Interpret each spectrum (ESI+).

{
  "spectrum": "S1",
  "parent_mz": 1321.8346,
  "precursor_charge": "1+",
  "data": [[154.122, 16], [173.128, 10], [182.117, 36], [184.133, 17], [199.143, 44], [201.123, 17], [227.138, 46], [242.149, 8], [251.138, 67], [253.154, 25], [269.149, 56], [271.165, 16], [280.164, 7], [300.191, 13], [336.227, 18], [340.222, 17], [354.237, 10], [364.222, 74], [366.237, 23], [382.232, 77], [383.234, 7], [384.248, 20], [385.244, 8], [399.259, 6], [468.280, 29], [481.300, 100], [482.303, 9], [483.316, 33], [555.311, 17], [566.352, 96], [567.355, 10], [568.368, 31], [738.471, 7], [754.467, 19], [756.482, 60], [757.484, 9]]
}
By mass alone: 173.128 C8H17N2O2+, 154.122 C9H16NO+. Formula: undetermined. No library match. Eluted at 7.8 min.

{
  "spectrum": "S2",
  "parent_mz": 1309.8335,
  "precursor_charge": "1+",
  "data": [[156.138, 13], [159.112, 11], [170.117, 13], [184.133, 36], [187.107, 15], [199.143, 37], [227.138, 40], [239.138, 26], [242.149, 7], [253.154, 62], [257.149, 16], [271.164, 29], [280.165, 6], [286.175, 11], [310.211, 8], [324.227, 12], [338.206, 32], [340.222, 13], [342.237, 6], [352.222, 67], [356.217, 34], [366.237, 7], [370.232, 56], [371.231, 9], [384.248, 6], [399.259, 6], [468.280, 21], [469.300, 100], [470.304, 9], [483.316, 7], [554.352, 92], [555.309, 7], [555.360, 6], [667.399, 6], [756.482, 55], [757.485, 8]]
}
By mass alone: 170.117 C9H16NO2+, 159.112 C7H15N2O2+, 156.138 C9H18NO+. Formula: undetermined. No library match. Eluted at 7.8 min.

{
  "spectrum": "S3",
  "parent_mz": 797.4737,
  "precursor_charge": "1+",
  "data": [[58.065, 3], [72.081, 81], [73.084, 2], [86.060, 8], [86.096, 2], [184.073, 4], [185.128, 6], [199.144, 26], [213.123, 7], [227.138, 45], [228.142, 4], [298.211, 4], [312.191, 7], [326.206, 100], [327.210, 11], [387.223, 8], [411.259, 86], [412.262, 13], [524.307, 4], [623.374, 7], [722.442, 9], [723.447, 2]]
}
By mass alone: 86.060 C4H8NO+, 72.081 C4H10N+. Formula: undetermined. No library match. Eluted at 7.6 min.

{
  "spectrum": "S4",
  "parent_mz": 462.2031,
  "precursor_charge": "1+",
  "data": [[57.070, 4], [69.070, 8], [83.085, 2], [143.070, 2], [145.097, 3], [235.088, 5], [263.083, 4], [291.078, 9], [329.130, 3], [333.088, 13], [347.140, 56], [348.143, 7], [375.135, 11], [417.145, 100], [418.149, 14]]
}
Losses from the precursor: C2H7N to 417.145. By mass alone: 69.070 C5H9+. Candidate ion formulas, none certain: C24H33NO6P+, score 0.29. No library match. Eluted at 7.7 min.

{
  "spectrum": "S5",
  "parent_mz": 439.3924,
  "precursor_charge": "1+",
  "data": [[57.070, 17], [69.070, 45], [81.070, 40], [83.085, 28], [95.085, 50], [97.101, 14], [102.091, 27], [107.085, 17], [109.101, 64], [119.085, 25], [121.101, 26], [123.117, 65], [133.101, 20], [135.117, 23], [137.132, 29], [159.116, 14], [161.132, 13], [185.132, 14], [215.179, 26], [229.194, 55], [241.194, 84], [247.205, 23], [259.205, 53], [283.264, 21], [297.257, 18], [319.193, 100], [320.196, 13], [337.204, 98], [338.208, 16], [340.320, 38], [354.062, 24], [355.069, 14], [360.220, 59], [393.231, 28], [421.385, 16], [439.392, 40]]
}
The ion is C31H51O+. Eluted at 7.7 min.
Assigned peaks: 57.070: C4H9+ | 69.070: C5H9+ | 81.070: C6H9+ | 83.085: C6H11+ | 95.085: C7H11+ | 97.101: C7H13+ | 107.085: C8H11+ | 109.101: C8H13+ | 119.085: C9H11+ | 123.117: C9H15+ | 133.101: C10H13+ | 135.117: C10H15+ | 137.132: C10H17+ | 159.116: C12H15+ | 161.132: C12H17+ | 185.132: C14H17+ | 215.179: C16H23+ | 229.194: C17H25+ | 241.194: C18H25+ (C13H26O lost) | 247.205: C17H27O+ (C14H24 lost) | 259.205: C18H27O+ (C13H24 lost) | 297.257: C22H33+ (C9H18O lost) | 439.392: precursor

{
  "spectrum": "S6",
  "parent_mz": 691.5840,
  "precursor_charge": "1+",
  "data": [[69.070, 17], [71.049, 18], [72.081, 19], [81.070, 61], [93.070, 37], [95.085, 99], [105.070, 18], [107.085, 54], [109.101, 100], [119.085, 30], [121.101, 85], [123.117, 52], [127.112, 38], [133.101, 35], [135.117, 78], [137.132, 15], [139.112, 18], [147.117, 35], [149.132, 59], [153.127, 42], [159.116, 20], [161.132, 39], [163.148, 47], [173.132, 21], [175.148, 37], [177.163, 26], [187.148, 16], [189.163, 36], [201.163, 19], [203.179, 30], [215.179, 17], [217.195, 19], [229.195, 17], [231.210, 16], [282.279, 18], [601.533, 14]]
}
By mass alone: 173.132 C13H17+, 163.148 C12H19+, 161.132 C12H17+, 159.116 C12H15+, 153.127 C10H17O+, 149.132 C11H17+, 147.117 C11H15+, 139.112 C9H15O+, 137.132 C10H17+, 135.117 C10H15+, 133.101 C10H13+, 127.112 C8H15O+, 123.117 C9H15+, 119.085 C9H11+, 109.101 C8H13+, 107.085 C8H11+, 105.070 C8H9+, 95.085 C7H11+, 93.070 C7H9+, 81.070 C6H9+, 72.081 C4H10N+, 71.049 C4H7O+, 69.070 C5H9+. Formula: undetermined. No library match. Eluted at 7.6 min.

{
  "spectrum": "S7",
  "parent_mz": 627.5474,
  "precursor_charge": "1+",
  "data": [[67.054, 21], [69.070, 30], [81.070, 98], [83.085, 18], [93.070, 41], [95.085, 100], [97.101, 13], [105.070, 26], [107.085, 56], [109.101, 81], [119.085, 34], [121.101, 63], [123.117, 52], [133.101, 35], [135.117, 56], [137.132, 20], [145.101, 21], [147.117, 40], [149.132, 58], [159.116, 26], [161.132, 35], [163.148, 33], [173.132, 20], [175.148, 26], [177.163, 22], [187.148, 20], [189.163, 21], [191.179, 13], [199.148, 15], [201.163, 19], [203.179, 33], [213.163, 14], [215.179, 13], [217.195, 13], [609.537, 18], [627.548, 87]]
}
Losses from the precursor: H2O to 609.537. Candidate ion formulas, none certain: C45H71O+, score 0.78; C38H76O4P+, score 0.09. If C45H71O+: peaks explained: 609.537 C45H69+, 217.195 C16H25+, 215.179 C16H23+, 213.163 C16H21+, 203.179 C15H23+, 201.163 C15H21+, 199.148 C15H19+, 191.179 C14H23+, 189.163 C14H21+, 187.148 C14H19+, 177.163 C13H21+, 175.148 C13H19+, 173.132 C13H17+, 163.148 C12H19+, 161.132 C12H17+, 159.116 C12H15+, 149.132 C11H17+, 147.117 C11H15+, 145.101 C11H13+, 137.132 C10H17+, 135.117 C10H15+, 133.101 C10H13+, 123.117 C9H15+, 119.085 C9H11+, 109.101 C8H13+, 107.085 C8H11+, 105.070 C8H9+, 97.101 C7H13+, 95.085 C7H11+, 93.070 C7H9+, 83.085 C6H11+, 81.070 C6H9+, 69.070 C5H9+, 67.054 C5H7+. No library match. Eluted at 7.6 min.

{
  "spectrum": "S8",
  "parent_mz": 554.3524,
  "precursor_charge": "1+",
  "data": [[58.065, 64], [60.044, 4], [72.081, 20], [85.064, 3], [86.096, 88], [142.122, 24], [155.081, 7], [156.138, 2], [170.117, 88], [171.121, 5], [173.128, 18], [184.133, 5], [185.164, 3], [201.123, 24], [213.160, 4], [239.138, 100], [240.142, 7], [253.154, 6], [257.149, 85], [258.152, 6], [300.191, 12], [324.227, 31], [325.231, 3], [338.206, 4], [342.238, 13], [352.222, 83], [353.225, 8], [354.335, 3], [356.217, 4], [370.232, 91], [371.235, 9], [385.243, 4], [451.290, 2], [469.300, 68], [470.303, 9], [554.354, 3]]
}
By mass alone: 173.128 C8H17N2O2+, 170.117 C9H16NO2+, 155.081 C7H11N2O2+, 142.122 C8H16NO+, 86.096 C5H12N+, 72.081 C4H10N+, 58.065 C3H8N+. Possible markers: 86.096 (leucine or isoleucine immonium). Formula: undetermined. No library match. Eluted at 7.9 min.

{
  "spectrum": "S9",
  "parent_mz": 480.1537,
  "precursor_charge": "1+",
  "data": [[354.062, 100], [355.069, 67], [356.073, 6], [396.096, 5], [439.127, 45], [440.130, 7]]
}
Best ion formula, uncertain: C25H28ClNNaO5+. This ion alone may not settle the call. Eluted at 7.7 min.
Assigned peaks: 354.062: C18H16ClNaO4+• | 355.069: C18H17ClNaO4+ (C7H11NO lost) | 396.096: C20H20ClNNaO4+ (C5H8O lost) | 439.127: C23H25ClNaO5+ (C2H3N lost)

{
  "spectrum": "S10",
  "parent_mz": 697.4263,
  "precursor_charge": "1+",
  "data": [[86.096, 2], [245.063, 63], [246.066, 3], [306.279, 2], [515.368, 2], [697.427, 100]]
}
Best ion formula, uncertain: C39H62NaO9+. Eluted at 7.6 min.
Assigned peaks: 245.063: C8H14NaO7+ | 697.427: precursor

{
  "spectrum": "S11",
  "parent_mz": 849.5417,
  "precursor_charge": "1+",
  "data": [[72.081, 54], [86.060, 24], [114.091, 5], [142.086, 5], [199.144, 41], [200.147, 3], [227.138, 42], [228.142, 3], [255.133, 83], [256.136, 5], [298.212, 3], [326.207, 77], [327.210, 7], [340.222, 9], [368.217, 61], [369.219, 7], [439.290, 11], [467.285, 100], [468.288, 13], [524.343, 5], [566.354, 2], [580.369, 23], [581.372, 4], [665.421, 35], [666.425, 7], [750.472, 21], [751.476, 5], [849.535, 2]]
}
By mass alone: 86.060 C4H8NO+, 72.081 C4H10N+. Formula: undetermined. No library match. Eluted at 7.6 min.

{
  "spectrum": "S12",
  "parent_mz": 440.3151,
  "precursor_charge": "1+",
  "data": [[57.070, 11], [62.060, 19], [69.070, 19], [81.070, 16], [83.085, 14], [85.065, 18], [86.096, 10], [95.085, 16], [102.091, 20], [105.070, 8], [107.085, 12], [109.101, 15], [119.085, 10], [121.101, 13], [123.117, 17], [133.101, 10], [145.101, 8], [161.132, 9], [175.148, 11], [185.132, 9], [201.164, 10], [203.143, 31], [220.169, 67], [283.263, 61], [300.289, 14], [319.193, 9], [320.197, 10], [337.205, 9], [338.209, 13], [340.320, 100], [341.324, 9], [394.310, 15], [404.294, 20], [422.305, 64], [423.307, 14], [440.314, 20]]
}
The ion is C28H42NO3+. Eluted at 7.6 min.
Assigned peaks: 57.070: C4H9+ | 62.060: C2H8NO+ | 69.070: C5H9+ | 81.070: C6H9+ | 83.085: C6H11+ | 85.065: C5H9O+ | 86.096: C5H12N+ | 95.085: C7H11+ | 102.091: C5H12NO+ | 105.070: C8H9+ | 107.085: C8H11+ | 109.101: C8H13+ | 119.085: C9H11+ | 123.117: C9H15+ | 133.101: C10H13+ | 145.101: C11H13+ | 161.132: C12H17+ | 175.148: C13H19+ | 185.132: C14H17+ | 201.164: C15H21+ | 203.143: C14H19O+ | 220.169: C14H22NO+ | 283.263: C18H35O2+ (C10H7NO lost) | 394.310: C27H40NO+ (CH2O2 lost) | 404.294: C28H38NO+ (2 H2O lost) | 422.305: C28H40NO2+ (H2O lost) | 440.314: precursor

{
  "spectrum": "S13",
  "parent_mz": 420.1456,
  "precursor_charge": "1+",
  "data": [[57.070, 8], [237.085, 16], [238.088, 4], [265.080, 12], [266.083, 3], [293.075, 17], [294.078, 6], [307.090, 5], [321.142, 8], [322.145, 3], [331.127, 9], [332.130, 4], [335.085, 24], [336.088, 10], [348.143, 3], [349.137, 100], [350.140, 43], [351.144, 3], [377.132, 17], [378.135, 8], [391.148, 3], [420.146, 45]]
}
By mass alone: 57.070 C4H9+. Formula: undetermined. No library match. Eluted at 7.7 min.

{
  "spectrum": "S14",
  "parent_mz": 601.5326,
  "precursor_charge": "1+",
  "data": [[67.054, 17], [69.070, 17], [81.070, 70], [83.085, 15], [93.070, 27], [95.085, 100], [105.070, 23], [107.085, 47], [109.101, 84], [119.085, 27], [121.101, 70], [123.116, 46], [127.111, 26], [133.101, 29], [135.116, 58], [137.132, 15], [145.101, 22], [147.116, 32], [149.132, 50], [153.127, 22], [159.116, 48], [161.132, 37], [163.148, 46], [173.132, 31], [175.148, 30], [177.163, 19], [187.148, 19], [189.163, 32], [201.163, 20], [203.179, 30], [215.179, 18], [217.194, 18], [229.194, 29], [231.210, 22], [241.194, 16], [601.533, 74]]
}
Candidate ion formulas, none certain: C43H69O+, score 0.89. The first would be C43H68O as [M+H]+. If C43H69O+: fragments: 241.194 C18H25+, 231.210 C17H27+, 229.194 C17H25+, 217.194 C16H25+, 215.179 C16H23+, 203.179 C15H23+, 201.163 C15H21+, 189.163 C14H21+, 187.148 C14H19+, 177.163 C13H21+, 175.148 C13H19+, 173.132 C13H17+, 163.148 C12H19+, 161.132 C12H17+, 159.116 C12H15+, 153.127 C10H17O+, 149.132 C11H17+, 147.116 C11H15+, 145.101 C11H13+, 137.132 C10H17+, 135.116 C10H15+, 133.101 C10H13+, 127.111 C8H15O+, 123.116 C9H15+, 119.085 C9H11+, 109.101 C8H13+, 107.085 C8H11+, 105.070 C8H9+, 95.085 C7H11+, 93.070 C7H9+, 83.085 C6H11+, 81.070 C6H9+, 69.070 C5H9+, 67.054 C5H7+. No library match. Eluted at 7.9 min.

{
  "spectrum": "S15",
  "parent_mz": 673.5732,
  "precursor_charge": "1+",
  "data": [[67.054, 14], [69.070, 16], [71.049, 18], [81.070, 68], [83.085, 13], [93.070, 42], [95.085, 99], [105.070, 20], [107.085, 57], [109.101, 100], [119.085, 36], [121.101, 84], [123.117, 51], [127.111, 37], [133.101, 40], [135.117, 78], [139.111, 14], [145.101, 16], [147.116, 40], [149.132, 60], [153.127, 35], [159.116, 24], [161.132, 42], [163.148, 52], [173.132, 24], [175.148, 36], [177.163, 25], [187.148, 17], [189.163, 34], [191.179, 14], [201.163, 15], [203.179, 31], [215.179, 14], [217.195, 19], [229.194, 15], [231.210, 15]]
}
By mass alone: 173.132 C13H17+, 163.148 C12H19+, 161.132 C12H17+, 159.116 C12H15+, 153.127 C10H17O+, 149.132 C11H17+, 147.116 C11H15+, 145.101 C11H13+, 139.111 C9H15O+, 135.117 C10H15+, 133.101 C10H13+, 127.111 C8H15O+, 123.117 C9H15+, 119.085 C9H11+, 109.101 C8H13+, 107.085 C8H11+, 105.070 C8H9+, 95.085 C7H11+, 93.070 C7H9+, 83.085 C6H11+, 81.070 C6H9+, 71.049 C4H7O+, 69.070 C5H9+, 67.054 C5H7+. Candidate ion formulas, none certain: C43H77O5+, score 0.44. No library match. Eluted at 7.9 min.

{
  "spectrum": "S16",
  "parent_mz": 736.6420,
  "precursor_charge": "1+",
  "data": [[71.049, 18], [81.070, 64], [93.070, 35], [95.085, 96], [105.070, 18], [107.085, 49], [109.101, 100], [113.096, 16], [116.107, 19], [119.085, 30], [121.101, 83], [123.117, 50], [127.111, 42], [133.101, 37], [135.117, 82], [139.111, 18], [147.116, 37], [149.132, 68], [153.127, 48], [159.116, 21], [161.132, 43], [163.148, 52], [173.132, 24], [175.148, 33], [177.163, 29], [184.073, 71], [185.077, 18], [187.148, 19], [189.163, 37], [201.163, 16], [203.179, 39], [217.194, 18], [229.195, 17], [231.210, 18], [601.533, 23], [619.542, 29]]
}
Candidate ion formulas, none certain: C45H86NO6+, score 0.84. If C45H86NO6+: assigned ions: 619.542 C43H71O2+, 231.210 C17H27+, 229.195 C17H25+, 217.194 C16H25+, 203.179 C15H23+, 201.163 C15H21+, 189.163 C14H21+, 187.148 C14H19+, 177.163 C13H21+, 175.148 C13H19+, 173.132 C13H17+, 163.148 C12H19+, 161.132 C12H17+, 159.116 C12H15+, 153.127 C10H17O+, 149.132 C11H17+, 147.116 C11H15+, 139.111 C9H15O+, 135.117 C10H15+, 133.101 C10H13+, 127.111 C8H15O+, 123.117 C9H15+, 119.085 C9H11+, 113.096 C7H13O+, 109.101 C8H13+, 107.085 C8H11+, 105.070 C8H9+, 95.085 C7H11+, 93.070 C7H9+, 81.070 C6H9+, 71.049 C4H7O+. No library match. Eluted at 7.9 min.

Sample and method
Organism or sample type: Alternaria
Acquired on: Q Exactive
Method: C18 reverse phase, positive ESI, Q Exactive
Material: fungal culture extract
Time: 3 weeks
Extract: ethyl acetate
Project: Chemical and Genetic Fungal Diversity
